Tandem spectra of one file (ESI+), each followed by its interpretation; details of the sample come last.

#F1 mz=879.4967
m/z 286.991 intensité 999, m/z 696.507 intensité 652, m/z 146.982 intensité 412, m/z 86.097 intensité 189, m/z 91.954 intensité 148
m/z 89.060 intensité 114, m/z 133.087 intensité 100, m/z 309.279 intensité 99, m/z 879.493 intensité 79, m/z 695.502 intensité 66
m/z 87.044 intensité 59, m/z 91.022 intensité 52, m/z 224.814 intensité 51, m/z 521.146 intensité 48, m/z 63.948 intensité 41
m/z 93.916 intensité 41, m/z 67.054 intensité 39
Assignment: Small ions: 89.060 C4H9O2+, 87.044 C4H7O2+, 86.097 C5H12N+. Commonly read as 86.097 (leucine or isoleucine immonium), though other structures fit. The spectrum may be mixed. Retention 8.2 min. Collision energy 27.5.

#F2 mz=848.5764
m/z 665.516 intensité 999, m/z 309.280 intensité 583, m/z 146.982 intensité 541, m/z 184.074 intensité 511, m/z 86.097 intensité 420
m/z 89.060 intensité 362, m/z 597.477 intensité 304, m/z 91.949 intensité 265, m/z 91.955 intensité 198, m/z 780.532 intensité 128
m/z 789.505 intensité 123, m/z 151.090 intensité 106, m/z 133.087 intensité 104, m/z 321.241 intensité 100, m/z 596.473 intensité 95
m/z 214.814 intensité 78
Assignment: Assigned ions: 789.505 C43H75NaO9P+, 146.982 C2H5NaO4P+, 86.097 C5H12N+. A weak lead: PC 38:4;O, C46H84NO9P, [M+Na]+. The spectrum may be mixed. Retention 8.3 min. Collision energy 27.5.

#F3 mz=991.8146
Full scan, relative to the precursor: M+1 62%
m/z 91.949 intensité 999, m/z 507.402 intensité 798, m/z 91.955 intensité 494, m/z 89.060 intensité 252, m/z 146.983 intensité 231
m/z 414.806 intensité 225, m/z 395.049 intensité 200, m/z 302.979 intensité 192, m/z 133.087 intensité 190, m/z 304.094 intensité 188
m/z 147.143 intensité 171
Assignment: Composition C58H112NaO10+; not identified further. This ion alone may not settle the call. Much of the strong signal is not assigned to this ion. Retention 8.2 min. Collision energy 27.5.

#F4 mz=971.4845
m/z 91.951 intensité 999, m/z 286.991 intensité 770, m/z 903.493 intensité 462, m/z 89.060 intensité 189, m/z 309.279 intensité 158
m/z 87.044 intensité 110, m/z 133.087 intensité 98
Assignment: Small ions: 89.060 C4H9O2+, 87.044 C4H7O2+. Commonly read as 89.060 (polyethylene glycol unit), though other structures fit. Retention 8.0 min. Collision energy 27.5.

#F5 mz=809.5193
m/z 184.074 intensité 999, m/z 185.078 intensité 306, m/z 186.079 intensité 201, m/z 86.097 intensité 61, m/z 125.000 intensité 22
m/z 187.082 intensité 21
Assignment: Likely the lipid PS 38:6 (C44H74NO10P, [M+H]+). What was isolated is the M+1 isotope of that ion. The spectrum may be mixed. Retention 7.8 min. Collision energy 27.5.

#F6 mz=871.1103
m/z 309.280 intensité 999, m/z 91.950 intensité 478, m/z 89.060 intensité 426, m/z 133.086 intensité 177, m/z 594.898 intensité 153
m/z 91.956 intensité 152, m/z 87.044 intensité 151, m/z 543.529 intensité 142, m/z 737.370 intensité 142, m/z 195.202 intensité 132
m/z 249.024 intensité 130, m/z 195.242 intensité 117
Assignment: Small ions: 89.060 C4H9O2+, 87.044 C4H7O2+. Commonly read as 89.060 (polyethylene glycol unit), though other structures fit. Retention 8.4 min. Collision energy 27.5.

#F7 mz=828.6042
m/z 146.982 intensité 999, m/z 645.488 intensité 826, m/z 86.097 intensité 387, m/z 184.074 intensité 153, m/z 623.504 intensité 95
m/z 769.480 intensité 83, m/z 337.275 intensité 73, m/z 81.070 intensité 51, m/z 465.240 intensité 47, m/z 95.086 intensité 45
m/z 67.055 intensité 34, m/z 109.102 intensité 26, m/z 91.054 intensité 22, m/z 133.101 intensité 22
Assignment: Small ions: 86.097 C5H12N+, 81.070 C6H9+. The spectrum may be mixed. Retention 7.6 min. Collision energy 27.5.

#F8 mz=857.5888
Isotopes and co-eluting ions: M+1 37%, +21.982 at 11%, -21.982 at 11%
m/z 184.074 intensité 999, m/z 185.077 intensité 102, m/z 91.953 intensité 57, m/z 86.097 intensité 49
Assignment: Likely the lipid PC 42:9 (C50H82NO8P, [M+H]+). What was isolated is the M+1 isotope of that ion. Retention 7.7 min. Collision energy 27.5.

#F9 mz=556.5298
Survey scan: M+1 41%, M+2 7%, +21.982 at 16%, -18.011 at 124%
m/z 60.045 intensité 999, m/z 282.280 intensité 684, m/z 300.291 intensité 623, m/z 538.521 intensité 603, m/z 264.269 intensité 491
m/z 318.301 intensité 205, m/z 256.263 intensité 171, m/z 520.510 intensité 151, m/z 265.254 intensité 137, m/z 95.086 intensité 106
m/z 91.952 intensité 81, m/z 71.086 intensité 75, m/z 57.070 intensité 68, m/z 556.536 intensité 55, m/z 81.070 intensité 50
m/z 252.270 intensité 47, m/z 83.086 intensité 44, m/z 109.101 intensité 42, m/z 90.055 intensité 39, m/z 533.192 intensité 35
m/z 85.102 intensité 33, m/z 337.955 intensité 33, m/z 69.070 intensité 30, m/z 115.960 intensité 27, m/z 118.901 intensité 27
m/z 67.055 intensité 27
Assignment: Losses from the precursor: H2O to 538.521, 2 H2O to 520.510. A weak lead: Cer 34:0;O3, C34H69NO4, [M+H]+. Retention 8.1 min. Collision energy 27.5.

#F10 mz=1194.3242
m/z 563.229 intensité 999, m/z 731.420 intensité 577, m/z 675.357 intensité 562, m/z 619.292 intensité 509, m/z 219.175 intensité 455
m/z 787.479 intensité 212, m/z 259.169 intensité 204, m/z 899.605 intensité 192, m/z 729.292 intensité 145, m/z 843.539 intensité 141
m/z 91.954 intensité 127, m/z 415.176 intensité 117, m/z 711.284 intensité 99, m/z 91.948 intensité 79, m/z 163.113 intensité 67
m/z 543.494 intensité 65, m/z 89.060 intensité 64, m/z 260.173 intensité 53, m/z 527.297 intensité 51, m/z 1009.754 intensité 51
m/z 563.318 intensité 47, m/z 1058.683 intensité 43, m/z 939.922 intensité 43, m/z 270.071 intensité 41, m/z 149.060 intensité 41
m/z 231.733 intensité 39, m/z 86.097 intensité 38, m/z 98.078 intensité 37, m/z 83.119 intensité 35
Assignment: Small ions: 163.113 C11H15O+, 89.060 C4H9O2+. The spectrum may be mixed. Retention 8.4 min. Collision energy 27.5.

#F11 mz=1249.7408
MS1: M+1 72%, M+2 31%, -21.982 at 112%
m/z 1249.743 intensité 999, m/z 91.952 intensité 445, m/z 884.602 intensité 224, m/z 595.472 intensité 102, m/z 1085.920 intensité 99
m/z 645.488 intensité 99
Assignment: Composition C60H110N2NaO23+; not identified further. This ion alone may not settle the call. Retention 7.7 min. Collision energy 27.5.

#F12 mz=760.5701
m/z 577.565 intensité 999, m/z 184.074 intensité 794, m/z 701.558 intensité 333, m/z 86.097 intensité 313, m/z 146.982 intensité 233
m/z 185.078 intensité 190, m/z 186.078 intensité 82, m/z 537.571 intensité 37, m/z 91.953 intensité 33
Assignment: Tentative composition C42H81NO8P+. What was isolated is the M+2 isotope of that ion. The spectrum may be mixed. Retention 8.7 min. Collision energy 27.5.

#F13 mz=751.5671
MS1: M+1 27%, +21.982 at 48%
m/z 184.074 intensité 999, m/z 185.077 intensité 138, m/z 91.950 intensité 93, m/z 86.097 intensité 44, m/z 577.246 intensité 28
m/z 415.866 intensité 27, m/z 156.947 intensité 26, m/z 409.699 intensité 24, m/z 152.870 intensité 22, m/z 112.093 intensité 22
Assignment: Likely the lipid PS O-34:0 (C40H80NO9P, [M+H]+). What was isolated is the M+1 isotope of that ion. Retention 8.2 min. Collision energy 27.5.

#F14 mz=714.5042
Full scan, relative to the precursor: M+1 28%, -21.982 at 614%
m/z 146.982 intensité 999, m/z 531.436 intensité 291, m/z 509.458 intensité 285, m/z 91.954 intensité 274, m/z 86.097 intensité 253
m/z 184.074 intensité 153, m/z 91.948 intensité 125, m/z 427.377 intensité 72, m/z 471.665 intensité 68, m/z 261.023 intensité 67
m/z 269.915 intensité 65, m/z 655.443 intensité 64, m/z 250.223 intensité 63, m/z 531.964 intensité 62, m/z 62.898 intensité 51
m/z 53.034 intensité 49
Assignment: Fragments: 427.377 C26H51O4+, 146.982 C2H5NaO4P+, 86.097 C5H12N+. Likely formula C37H74NO8P ([M+Na]+, ion C37H74NNaO8P+). Likely class: Glycerophospholipids. Retention 7.7 min. Collision energy 27.5.

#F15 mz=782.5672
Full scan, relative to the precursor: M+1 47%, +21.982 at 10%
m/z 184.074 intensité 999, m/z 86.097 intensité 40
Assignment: Peaks explained: 184.074 C5H15NO4P+, 86.097 C5H12N+. Likely formula C44H80NO8P ([M+H]+, ion C44H81NO8P+). Likely class: Glycerophospholipids. Retention 7.9 min. Collision energy 27.5.

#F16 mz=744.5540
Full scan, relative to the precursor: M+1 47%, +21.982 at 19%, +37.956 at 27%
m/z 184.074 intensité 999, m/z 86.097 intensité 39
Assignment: Likely formula C41H78NO8P ([M+H]+, ion C41H79NO8P+). Likely class: Glycerophospholipids. Retention 8.1 min. Collision energy 27.5.

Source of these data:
Sample origin: Mus musculus
Instrument: Thermo Q Exactive Orbitrap
This injection: medium: linoleic acid-enriched diet; treatment: vehicle; material: blood plasma; diet: LA; chromatography: Reversed phase; Thermo Acclaim C30 (150 x 2.1mm,3um)
Data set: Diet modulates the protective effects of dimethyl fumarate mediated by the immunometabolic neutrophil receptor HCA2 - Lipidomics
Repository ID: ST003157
